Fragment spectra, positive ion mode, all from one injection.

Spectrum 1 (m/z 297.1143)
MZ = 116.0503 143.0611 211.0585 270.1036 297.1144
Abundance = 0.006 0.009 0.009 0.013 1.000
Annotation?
Ion formula probably C19H13N4+. (p = 0.54). tR 8.9 min.
Annotated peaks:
  297.1144: C19H13N4+ precursor
  270.1036: C18H12N3+ (HCN lost)
  143.0611: C9H7N2+ (C10H6N2 lost)
  116.0503: C8H6N+ (C11H7N3 lost)

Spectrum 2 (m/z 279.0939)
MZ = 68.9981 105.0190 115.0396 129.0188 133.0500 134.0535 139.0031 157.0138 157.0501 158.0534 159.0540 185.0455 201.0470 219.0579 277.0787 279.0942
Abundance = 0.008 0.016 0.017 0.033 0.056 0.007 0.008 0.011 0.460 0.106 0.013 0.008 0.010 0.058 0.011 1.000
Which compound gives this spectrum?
Ion formula probably C18H16OP+. tR 8.9 min.

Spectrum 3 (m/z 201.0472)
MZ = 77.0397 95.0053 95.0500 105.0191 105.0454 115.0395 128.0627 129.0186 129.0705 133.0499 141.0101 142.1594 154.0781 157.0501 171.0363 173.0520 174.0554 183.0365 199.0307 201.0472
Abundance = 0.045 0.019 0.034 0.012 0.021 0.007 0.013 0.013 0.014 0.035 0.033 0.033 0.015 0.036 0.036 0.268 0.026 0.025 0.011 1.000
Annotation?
Ion formula probably C12H10OP+. A better scan would help confirm this. (p = 0.73). tR 9.0 min.

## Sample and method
Sample origin: Homo sapiens
Mass spectrometer: Q Exactive
Run details: material: cultured cells
Title: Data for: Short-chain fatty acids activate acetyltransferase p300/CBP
